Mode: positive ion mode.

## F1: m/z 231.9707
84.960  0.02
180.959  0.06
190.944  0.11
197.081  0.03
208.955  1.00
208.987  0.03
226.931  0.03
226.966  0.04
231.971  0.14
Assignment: Likely inorganic or metal-containing ion. (p = 0.80). Retention 0.6 min.

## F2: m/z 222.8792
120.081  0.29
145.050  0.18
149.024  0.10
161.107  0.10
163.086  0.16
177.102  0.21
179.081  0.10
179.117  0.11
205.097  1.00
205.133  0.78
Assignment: No confident formula. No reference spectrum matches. Retention 0.7 min.

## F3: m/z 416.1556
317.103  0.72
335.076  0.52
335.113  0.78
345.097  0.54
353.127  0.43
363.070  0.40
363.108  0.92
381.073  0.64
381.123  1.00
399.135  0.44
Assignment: C18H26NO10+; most likely C18H22O10 as [M+NH4]+. No structure assigned. (p = 0.98). Retention 0.8 min.

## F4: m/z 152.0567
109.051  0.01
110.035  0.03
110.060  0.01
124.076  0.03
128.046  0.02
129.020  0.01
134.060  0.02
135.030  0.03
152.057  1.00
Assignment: Precursor loses NH3 to 135.030, HNCO to 109.051. Fragments: 135.030 C5H3N4O+, 110.035 C4H4N3O+. Composition C5H6N5O+; not identified further. Retention 0.9 min.

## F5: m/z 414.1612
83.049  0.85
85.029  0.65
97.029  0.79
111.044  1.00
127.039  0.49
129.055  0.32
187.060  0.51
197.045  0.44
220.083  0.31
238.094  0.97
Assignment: By mass alone: 127.039 C6H7O3+, 111.044 C6H7O2+, 97.029 C5H5O2+, 85.029 C4H5O2+, 83.049 C5H7O+. No confident formula. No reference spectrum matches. Retention 0.9 min.

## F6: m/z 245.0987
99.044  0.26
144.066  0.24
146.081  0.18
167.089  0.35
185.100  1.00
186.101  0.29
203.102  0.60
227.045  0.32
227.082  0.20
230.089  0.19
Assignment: No confident formula. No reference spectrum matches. Retention 0.9 min.

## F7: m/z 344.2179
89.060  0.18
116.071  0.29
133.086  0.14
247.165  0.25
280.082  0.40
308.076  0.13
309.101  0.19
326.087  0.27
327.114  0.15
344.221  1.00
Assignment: By mass alone: 133.086 C6H13O3+, 116.071 C5H10NO2+, 89.060 C4H9O2+. Often a marker: 133.086 (polyethylene glycol unit), 89.060 (polyethylene glycol unit); isomers are possible. No confident formula. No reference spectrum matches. Retention 1.0 min.

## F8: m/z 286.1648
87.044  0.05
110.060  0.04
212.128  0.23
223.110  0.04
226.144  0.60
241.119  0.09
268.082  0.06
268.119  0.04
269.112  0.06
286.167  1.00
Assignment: Precursor loses C2H4O2 to 226.144. Tentative composition C14H24NO5+. (p = 0.52). Retention 1.4 min.

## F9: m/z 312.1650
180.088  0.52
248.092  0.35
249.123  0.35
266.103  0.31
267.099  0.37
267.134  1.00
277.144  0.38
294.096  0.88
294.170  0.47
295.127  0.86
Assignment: No confident formula. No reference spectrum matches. Retention 1.7 min.

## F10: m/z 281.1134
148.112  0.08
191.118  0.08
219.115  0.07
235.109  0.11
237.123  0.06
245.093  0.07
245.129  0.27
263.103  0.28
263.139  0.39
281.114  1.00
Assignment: Precursor loses H2O to 263.103, 2 H2O to 245.093, CO2 to 237.123. Tentative composition C13H17N2O5+. The call may need more than this one scan. Retention 1.7 min.

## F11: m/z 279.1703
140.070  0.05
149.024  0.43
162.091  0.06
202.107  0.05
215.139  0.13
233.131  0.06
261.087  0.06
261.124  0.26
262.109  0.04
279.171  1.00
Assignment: Tentative composition C15H23N2O3+. Another ion of the same compound would help confirm this. (p = 0.72). Retention 1.8 min.

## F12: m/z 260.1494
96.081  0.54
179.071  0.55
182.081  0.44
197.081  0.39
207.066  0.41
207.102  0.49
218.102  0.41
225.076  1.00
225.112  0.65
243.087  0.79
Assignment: Precursor loses H2O + NH3 to 225.112, C3H6 to 218.102. Peaks explained: 225.112 C12H17O4+, 207.102 C12H15O3+, 182.081 C9H12NO3+, 179.071 C10H11O3+. Tentative composition C12H22NO5+. (p = 0.75). Retention 2.4 min.

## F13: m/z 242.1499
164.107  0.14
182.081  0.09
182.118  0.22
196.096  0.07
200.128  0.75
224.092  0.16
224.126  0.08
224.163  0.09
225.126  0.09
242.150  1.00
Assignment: C11H20N3O3+; most likely C11H19N3O3 as [M+H]+. No structure assigned. (p = 0.86). Retention 2.6 min.
Ranked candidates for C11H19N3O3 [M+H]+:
- CC1(O)CC2CNC(=N)NC2(C)C(=O)CC1O, p=6%
- CC12CC3CNC(=N)NC3(C)C(O)(CC1O)O2, p=4%
- not listed, p=90%

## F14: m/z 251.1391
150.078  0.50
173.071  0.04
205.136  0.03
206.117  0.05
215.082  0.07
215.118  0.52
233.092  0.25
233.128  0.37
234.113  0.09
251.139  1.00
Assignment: Precursor loses NH3 to 234.113, H2O to 233.128, 2 H2O to 215.118. C13H19N2O3+; most likely C13H18N2O3 as [M+H]+. No structure assigned. (p = 0.70). Retention 2.7 min.

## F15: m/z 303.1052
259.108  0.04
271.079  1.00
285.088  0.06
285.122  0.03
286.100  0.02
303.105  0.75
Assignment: Precursor loses CH4O to 271.079. C11H20NaO8+; most likely C11H20O8 as [M+Na]+. No structure assigned. Another ion of the same compound would help confirm this. (p = 0.83). Retention 2.7 min.

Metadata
Source given for the study: Ocean Environmental Samples
Instrument: Q Exactive
Method: Q Exactive LC-MS
Title: 220420 PlumesBlooms EnvMetabOrbi
